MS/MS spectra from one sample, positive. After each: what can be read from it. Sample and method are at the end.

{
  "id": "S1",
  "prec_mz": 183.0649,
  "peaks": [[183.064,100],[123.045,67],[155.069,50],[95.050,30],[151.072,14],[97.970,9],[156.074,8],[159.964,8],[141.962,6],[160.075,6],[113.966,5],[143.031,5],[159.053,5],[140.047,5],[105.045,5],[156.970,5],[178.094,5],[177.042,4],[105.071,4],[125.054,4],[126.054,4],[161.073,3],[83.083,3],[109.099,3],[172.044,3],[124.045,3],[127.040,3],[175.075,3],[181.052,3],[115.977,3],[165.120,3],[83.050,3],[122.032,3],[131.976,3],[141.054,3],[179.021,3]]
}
[M+H]+ of C9H10O4; a weak lead is Syringaldehyde, COc1cc(C=O)cc(OC)c1O or something close to it. Retention time: 2.4 min.
Peak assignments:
- 95.050: C6H7O+ loss of C3H4O3
- 123.045: C7H7O2+ loss of C2H4O2
- 127.040: C6H7O3+ loss of C3H4O
- 183.064: C9H11O4+ precursor
Candidates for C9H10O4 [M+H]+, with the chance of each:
- 0.36 Syringaldehyde, COc1cc(C=O)cc(OC)c1O
- 0.06 2-hydroxy-3,4-dimethoxybenzaldehyde, COc1ccc(C=O)c(O)c1OC
- 0.04 4-Hydroxy-2,6-dimethoxybenzaldehyde, COc1cc(O)cc(OC)c1C=O
- 0.03 3-Hydroxy-2,4-dimethoxybenzaldehyde, COc1ccc(C=O)c(OC)c1O
- 0.03 5-hydroxy-2,4-dimethoxybenzaldehyde, COc1cc(OC)c(C=O)cc1O
- 0.48 something else

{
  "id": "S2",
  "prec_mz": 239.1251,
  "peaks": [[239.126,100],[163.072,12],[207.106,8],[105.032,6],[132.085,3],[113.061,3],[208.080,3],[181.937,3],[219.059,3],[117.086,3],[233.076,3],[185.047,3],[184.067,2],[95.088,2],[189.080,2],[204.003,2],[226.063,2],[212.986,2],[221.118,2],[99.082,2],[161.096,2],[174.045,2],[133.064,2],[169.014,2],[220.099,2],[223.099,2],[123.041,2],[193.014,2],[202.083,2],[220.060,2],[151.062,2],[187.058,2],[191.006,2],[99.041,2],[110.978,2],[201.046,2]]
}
Ion formula probably C11H20NaO4+. This scan alone may not settle the call. Retention time: 2.5 min.

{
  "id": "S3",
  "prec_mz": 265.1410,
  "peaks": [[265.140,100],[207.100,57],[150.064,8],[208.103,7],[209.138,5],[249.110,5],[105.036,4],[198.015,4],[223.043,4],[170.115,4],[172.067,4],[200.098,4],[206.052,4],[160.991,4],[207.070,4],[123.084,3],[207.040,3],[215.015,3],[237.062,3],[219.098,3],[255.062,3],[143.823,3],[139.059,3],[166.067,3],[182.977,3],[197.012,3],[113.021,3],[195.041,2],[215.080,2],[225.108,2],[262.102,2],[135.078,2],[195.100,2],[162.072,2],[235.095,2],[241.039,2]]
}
Ion formula probably C13H22NaO4+. Retention time: 2.5 min.
Peak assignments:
- 113.021: C3H6NaO3+ loss of C10H16O
- 135.078: C7H12NaO+ loss of C6H10O3
- 195.100: C9H16NaO3+ loss of C4H6O
- 207.100: C10H16NaO3+ loss of C3H6O
- 235.095: C11H16NaO4+ loss of C2H6
- 249.110: C12H18NaO4+ loss of CH4
- 265.140: C13H22NaO4+ precursor

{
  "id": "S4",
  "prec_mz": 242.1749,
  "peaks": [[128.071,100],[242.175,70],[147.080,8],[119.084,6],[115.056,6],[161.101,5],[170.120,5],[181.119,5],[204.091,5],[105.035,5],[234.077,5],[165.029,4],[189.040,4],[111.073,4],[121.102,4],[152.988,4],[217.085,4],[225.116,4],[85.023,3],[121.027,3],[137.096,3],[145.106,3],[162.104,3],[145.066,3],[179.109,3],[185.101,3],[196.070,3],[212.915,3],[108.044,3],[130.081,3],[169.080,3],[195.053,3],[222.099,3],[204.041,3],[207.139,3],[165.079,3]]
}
Ion C13H24NO3+, likely [M+H]+ of C13H23NO3; structure open. Retention time: 2.5 min.
Peak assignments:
- 128.071: C6H10NO2+ loss of C7H14O
- 147.080: C10H11O+ loss of C3H13NO2
- 242.175: C13H24NO3+ precursor

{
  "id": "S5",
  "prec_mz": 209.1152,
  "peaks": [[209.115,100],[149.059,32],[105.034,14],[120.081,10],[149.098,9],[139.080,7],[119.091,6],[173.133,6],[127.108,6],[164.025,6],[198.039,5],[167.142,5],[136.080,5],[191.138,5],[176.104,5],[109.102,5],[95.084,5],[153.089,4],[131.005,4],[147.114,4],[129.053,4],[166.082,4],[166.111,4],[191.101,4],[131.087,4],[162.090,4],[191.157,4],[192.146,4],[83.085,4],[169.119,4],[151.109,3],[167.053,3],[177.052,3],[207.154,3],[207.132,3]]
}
By mass alone: 83.085 C6H11+. No formula scored well. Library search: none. Retention time: 2.5 min.

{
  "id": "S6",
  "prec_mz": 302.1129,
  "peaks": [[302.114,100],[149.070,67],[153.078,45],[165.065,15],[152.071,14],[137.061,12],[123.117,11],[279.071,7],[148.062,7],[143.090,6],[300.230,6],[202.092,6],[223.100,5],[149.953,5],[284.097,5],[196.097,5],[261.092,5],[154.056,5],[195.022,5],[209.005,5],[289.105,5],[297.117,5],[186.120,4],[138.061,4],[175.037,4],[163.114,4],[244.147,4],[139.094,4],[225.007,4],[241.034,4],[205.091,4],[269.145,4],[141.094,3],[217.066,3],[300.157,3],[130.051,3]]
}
Ion formula probably C15H16N3O4+. This scan alone may not settle the call. Retention time: 2.5 min.

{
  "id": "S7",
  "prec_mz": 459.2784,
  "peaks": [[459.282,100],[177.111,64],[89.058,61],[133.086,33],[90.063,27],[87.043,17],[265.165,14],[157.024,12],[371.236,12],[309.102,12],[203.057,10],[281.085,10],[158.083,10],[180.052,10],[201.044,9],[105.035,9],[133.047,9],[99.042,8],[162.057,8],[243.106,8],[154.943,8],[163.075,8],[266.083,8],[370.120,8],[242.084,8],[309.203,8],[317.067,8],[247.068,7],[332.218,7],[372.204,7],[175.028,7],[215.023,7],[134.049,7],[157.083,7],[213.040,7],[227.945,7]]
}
Composition C20H43O11+; not identified further. This scan alone may not settle the call. Retention time: 2.5 min.

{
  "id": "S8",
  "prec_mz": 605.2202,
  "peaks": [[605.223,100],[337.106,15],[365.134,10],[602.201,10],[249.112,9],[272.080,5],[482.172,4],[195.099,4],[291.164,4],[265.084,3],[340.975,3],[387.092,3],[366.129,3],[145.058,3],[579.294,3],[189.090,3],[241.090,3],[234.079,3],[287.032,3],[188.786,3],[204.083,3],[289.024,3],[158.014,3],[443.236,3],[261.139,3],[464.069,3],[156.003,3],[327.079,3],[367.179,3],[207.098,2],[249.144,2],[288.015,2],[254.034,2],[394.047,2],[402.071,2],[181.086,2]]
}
Composition C28H38NaO13+; not identified further. This scan alone may not settle the call. Retention time: 2.6 min.

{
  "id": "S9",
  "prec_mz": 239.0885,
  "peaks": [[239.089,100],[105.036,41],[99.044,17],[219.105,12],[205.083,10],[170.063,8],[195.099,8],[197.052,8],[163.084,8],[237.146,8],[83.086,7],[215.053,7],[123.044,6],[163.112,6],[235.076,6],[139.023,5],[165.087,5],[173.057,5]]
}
Ion formula probably C10H16NaO5+. This ion alone may not settle the call. Retention time: 2.6 min.

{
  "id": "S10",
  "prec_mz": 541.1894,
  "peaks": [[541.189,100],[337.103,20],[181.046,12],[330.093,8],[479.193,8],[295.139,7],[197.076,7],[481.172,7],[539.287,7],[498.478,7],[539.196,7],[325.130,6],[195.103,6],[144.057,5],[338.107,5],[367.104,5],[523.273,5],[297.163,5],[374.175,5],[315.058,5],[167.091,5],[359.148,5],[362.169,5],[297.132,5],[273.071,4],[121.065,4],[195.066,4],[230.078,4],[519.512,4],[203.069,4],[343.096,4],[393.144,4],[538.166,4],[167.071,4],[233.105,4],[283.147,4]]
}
Ion formula probably C23H34NaO13+. This ion alone may not settle the call. Retention time: 2.6 min.

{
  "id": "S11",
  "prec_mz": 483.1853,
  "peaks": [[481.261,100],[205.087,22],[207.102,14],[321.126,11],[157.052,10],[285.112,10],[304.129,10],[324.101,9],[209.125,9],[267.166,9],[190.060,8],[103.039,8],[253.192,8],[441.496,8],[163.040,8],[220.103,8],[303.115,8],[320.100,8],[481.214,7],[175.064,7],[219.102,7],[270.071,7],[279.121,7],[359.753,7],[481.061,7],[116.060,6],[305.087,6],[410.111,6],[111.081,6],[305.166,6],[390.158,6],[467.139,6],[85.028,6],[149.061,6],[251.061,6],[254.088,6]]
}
By mass alone: 103.039 C4H7O3+. No formula scored well. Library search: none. Retention time: 2.6 min.

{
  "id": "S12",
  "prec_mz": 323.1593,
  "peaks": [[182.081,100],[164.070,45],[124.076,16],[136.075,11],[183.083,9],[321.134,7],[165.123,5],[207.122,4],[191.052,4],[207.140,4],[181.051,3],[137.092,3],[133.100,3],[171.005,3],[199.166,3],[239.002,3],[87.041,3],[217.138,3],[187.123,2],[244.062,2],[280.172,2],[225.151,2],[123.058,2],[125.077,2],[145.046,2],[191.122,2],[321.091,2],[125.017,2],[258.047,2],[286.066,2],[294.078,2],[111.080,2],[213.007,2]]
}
Ion formula probably C16H23N2O5+. Retention time: 2.6 min.
Peak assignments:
- 124.076: C7H10NO+ loss of C9H13NO4
- 136.075: C8H10NO+ loss of C8H13NO4
- 164.070: C9H10NO2+ loss of C7H13NO3
- 165.123: C6H17N2O3+ loss of C10H6O2
- 182.081: C9H12NO3+ loss of C7H11NO2

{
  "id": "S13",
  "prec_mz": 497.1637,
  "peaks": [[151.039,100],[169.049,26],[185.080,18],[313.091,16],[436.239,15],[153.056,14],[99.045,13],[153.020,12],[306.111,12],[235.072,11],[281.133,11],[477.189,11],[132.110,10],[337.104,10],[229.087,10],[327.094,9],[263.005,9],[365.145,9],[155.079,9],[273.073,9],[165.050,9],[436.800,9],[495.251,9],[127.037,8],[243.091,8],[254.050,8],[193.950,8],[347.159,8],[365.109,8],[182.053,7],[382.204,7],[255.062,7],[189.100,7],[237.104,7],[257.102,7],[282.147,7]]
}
[M+H]+ of C23H28O12; a weak lead is COc1cc(C(=O)OCC2OC(Oc3cc(OC)c(OC)c(OC)c3)C(O)C(O)C2O)ccc1O or something close to it. This scan alone may not settle the call. Retention time: 2.6 min.
Peak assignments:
- 99.045: C5H7O2+
- 151.039: C8H7O3+
- 169.049: C8H9O4+
- 185.080: C9H13O4+
- 257.102: C12H17O6+
- 281.133: C22H17+
- 365.145: C15H25O10+ loss of C8H4O2
Candidates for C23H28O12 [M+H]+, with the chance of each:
- 0.28 COc1cc(C(=O)OCC2OC(Oc3cc(OC)c(OC)c(OC)c3)C(O)C(O)C2O)ccc1O
- 0.72 something else

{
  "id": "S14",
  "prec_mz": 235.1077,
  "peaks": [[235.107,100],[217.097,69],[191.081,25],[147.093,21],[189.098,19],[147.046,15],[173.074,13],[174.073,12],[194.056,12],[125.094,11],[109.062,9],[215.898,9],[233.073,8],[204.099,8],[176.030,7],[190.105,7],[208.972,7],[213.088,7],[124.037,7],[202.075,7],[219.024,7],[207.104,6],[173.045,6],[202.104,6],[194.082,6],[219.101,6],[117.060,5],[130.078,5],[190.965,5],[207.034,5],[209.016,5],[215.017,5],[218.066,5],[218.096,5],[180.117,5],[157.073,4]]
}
Composition C12H15N2O3+; not identified further. Retention time: 2.6 min.

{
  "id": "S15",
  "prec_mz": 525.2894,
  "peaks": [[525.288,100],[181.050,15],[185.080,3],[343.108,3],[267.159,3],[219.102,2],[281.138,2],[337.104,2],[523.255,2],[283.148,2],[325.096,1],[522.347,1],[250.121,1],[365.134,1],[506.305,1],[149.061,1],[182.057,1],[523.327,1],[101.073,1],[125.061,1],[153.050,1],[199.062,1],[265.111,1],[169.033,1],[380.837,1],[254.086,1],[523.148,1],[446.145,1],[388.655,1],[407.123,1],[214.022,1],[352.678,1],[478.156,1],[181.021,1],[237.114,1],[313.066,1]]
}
Tentatively undecaethylene glycol, OCCOCCOCCOCCOCCOCCOCCOCCOCCOCCOCCO (C22H46O12, [M+Na]+). This ion alone may not settle the call. Retention time: 2.6 min.
Peak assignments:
- 181.050: C9H9O4+
- 185.080: C9H13O4+
- 219.102: C13H15O3+
- 267.159: C15H23O4+
- 281.138: C15H21O5+
- 525.288: C22H46NaO12+ precursor

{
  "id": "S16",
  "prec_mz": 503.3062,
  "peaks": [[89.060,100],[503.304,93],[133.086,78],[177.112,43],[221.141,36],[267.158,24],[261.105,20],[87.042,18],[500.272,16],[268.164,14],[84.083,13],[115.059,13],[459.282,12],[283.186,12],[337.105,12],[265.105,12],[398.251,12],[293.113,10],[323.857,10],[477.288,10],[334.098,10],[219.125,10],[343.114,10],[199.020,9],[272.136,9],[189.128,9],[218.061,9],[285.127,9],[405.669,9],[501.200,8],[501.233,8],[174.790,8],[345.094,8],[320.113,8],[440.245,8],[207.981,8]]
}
Likely undecaethylene glycol, OCCOCCOCCOCCOCCOCCOCCOCCOCCOCCOCCO (C22H46O12, [M+H]+). Retention time: 2.6 min.

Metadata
Source: Homo sapiens
Instrument: maXis
Study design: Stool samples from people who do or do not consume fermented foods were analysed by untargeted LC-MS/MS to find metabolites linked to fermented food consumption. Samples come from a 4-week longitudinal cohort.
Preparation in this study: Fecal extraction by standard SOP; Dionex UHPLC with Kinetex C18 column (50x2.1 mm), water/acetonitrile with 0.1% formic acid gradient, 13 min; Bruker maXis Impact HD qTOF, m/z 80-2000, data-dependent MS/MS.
Run details: material: feces
Dataset: Danone fermentation study
